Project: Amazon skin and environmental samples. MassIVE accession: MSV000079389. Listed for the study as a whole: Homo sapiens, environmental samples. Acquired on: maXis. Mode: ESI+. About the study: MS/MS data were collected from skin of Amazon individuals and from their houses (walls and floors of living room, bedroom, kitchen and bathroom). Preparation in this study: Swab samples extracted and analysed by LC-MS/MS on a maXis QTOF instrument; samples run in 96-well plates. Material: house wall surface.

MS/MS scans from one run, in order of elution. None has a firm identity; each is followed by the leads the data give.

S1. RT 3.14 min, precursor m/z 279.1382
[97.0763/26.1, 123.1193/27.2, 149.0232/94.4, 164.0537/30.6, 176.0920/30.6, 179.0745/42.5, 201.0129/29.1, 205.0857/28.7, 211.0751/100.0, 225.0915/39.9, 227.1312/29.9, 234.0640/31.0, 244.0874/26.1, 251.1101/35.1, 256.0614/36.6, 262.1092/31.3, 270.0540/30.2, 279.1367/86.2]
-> Precursor loses C5H8 to 211.0751. Ion formula probably C19H19O2+. This scan alone may not settle the call. Some main peaks are unassigned, so the spectrum may be mixed.

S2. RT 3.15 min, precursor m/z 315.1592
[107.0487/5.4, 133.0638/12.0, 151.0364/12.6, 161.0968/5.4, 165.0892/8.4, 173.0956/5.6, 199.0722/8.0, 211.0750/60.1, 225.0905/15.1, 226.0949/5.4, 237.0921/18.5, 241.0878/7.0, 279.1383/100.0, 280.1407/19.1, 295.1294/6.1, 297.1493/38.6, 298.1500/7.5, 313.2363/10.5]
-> Precursor loses H2O to 297.1493, 2 H2O to 279.1383. [M+H]+ of C19H22O4; a weak lead is Oc1ccc2cc1Oc1ccc(cc1)CCC(O)CC(O)CC2 or something close to it.
Structure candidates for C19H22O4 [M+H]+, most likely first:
Oc1ccc2cc1Oc1ccc(cc1)CCC(O)CC(O)CC2, p=32%
Oc1ccc2cc1Oc1ccc(cc1)CCCCC(O)C(O)C2 (in silico), p=4%
Oc1ccc2cc1Oc1ccc(cc1)C(O)CCCC(O)CC2, p=4%
Oc1ccc2cc1Oc1ccc(cc1)C(O)CC(O)CCCC2, p=3%
not listed, p=57%

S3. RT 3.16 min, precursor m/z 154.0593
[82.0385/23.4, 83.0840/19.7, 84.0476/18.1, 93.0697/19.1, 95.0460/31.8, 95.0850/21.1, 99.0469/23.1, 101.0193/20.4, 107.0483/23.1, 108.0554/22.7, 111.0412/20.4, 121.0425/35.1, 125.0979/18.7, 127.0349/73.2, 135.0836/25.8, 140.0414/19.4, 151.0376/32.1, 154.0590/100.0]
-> Small ions: 108.0554 C5H6N3+. No confident formula. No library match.

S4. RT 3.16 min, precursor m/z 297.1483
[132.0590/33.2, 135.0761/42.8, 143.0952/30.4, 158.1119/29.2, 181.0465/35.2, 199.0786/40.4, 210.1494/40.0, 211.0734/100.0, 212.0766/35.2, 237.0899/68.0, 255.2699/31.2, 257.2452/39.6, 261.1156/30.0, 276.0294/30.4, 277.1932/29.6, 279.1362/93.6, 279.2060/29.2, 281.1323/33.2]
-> Precursor loses H2O to 279.1362. Ion formula probably C19H21O3+. Some main peaks are unassigned, so the spectrum may be mixed.

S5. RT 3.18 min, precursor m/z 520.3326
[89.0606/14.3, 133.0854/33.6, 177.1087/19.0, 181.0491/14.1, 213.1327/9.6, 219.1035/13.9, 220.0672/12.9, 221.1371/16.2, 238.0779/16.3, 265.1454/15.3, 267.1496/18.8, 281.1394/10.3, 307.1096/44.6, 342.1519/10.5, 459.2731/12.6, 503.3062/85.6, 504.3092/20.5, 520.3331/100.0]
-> Precursor loses NH3 to 503.3062. [M+NH4]+ of C22H46O12; a weak lead is undecaethylene glycol, OCCOCCOCCOCCOCCOCCOCCOCCOCCOCCOCCO or something close to it.
Structure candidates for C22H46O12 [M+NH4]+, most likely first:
undecaethylene glycol, OCCOCCOCCOCCOCCOCCOCCOCCOCCOCCOCCO, p=43%
not listed, p=57%

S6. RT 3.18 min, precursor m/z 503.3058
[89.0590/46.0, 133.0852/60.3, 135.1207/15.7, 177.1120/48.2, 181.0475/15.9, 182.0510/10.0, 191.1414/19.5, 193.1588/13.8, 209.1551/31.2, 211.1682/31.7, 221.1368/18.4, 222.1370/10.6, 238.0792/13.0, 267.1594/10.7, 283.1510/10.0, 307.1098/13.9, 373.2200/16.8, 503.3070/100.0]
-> [M+H]+ of C22H46O12, probably undecaethylene glycol, OCCOCCOCCOCCOCCOCCOCCOCCOCCOCCOCCO.

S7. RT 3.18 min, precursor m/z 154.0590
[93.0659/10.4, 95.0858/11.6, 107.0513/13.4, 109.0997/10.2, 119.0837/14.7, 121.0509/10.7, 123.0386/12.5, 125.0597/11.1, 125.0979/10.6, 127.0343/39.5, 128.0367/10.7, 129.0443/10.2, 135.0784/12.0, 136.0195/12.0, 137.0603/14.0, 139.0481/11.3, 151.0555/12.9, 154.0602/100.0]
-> No confident formula. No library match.

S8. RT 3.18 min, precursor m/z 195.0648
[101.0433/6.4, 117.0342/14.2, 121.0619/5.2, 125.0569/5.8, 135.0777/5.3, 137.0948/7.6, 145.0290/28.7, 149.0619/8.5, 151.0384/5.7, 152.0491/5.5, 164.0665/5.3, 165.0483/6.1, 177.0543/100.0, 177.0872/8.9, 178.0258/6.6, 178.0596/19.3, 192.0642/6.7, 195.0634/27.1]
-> Precursor loses H2O to 177.0543. Likely formula C10H10O4 ([M+H]+, ion C10H11O4+). Likely class: Cinnamic acids and derivatives.
